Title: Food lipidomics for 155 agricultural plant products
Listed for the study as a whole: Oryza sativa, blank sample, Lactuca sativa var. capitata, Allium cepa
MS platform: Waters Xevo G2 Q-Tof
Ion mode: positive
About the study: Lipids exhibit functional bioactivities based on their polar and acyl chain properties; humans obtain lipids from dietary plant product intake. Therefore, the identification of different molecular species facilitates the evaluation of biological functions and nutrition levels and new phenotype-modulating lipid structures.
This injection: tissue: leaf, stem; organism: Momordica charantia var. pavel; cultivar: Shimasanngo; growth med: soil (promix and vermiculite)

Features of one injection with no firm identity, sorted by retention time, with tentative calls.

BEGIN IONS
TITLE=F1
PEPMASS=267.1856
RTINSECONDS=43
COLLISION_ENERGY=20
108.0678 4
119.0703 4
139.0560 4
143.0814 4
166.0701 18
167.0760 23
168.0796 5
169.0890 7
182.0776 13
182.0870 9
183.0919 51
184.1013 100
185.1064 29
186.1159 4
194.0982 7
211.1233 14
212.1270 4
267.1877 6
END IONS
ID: Composition C18H23N2+; not identified further. A better scan would help confirm this.

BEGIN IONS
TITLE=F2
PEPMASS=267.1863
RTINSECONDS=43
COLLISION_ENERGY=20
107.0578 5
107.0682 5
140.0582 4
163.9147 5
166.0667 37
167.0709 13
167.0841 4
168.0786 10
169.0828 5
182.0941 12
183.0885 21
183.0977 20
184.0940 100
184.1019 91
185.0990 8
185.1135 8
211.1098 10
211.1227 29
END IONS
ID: Tentative composition C18H23N2+. A better scan would help confirm this. Some main peaks are unassigned, so the spectrum may be mixed.

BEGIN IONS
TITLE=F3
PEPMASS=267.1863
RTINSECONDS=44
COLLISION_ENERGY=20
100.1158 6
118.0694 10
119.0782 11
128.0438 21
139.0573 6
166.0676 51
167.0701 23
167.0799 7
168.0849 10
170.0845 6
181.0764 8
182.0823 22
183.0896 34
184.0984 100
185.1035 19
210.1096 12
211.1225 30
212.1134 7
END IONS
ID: Composition C18H23N2+; not identified further. A better scan would help confirm this. Some main peaks are unassigned, so the spectrum may be mixed.

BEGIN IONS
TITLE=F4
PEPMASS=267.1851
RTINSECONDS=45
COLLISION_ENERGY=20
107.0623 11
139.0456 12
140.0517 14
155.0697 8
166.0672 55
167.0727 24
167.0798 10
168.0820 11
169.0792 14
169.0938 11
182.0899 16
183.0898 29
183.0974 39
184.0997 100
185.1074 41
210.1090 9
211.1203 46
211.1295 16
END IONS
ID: Ion C18H23N2+, likely [M+H]+ of C18H22N2; structure open. Some main peaks are unassigned, so the spectrum may be mixed.

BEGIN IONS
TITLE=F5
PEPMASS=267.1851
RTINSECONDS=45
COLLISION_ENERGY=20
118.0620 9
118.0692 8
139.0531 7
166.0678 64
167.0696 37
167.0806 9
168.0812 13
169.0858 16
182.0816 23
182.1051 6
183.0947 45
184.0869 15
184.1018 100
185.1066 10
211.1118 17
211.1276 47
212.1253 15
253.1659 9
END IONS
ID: Composition C18H23N2+; not identified further. A better scan would help confirm this. Some main peaks are unassigned, so the spectrum may be mixed.

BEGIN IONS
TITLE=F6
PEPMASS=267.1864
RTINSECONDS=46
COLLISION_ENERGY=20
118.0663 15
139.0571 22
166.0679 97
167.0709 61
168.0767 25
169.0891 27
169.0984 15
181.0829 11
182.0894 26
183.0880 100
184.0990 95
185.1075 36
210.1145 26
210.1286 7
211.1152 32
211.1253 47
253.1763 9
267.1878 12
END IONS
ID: Losses from the precursor: C4H8 to 211.1253.

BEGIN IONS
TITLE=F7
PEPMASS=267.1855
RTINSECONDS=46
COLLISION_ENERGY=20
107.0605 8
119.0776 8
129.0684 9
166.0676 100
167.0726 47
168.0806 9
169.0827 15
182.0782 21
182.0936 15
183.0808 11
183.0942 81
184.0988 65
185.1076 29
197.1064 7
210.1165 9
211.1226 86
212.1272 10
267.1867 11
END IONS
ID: Losses from the precursor: C4H8 to 211.1226. Fragments with one fitting formula: 107.0605 C6H7N2+.

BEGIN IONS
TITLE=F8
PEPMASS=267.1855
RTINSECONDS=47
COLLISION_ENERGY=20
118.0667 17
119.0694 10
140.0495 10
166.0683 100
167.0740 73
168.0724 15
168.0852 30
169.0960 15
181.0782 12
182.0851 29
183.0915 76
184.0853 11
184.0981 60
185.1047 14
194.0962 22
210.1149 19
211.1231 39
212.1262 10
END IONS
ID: Composition C18H23N2+; not identified further. A better scan would help confirm this.

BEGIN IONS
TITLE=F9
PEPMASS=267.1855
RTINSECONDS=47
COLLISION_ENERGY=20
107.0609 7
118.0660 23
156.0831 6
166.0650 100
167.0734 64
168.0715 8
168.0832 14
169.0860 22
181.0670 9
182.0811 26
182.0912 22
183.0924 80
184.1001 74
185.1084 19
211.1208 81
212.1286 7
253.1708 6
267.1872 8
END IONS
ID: Ion C18H23N2+, likely [M+H]+ of C18H22N2; structure open.
Peaks:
267.1872 C18H23N2+ (precursor)
253.1708 C17H21N2+ (loss of CH2)
184.1001 C12H12N2+•
183.0924 C12H11N2+ (loss of C6H12)
167.0734 C12H9N+•
166.0650 C12H8N+
118.0660 C8H8N+
107.0609 C6H7N2+

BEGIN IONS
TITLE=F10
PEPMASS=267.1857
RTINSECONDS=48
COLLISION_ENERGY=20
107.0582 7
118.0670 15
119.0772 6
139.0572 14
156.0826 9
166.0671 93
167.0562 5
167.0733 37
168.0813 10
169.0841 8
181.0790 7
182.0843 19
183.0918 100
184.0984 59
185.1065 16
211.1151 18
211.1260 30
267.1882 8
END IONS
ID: Composition C18H23N2+; not identified further. A better scan would help confirm this.

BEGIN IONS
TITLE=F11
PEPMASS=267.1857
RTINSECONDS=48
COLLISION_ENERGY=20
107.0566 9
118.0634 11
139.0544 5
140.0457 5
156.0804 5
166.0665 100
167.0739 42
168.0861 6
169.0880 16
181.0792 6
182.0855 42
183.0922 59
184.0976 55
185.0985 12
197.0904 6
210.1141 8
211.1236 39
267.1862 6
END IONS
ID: Composition C18H23N2+; not identified further. A better scan would help confirm this.

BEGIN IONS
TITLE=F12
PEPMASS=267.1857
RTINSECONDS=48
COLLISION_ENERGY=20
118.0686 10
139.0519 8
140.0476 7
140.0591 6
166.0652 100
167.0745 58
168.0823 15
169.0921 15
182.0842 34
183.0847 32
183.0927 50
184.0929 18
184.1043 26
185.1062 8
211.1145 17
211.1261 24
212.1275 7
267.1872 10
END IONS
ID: Composition C18H23N2+; not identified further. A better scan would help confirm this.

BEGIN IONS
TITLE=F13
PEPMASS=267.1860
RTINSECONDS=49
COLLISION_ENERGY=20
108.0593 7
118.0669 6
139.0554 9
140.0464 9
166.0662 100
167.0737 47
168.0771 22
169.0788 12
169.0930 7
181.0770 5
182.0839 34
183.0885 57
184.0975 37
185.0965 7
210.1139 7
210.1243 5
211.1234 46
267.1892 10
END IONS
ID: Composition C18H23N2+; not identified further. A better scan would help confirm this.

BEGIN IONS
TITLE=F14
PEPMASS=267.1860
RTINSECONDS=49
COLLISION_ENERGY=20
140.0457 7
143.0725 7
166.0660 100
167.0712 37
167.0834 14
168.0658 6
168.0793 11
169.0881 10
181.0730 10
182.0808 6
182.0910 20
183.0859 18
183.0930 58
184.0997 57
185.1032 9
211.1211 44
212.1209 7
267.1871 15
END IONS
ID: Composition C18H23N2+; not identified further. A better scan would help confirm this.

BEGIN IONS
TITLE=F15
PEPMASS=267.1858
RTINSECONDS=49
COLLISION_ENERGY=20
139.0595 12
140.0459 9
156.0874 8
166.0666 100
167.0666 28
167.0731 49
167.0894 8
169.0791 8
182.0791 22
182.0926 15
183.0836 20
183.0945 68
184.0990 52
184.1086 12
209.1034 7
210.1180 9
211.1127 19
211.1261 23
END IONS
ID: Composition C18H23N2+; not identified further. A better scan would help confirm this. Some main peaks are unassigned, so the spectrum may be mixed.
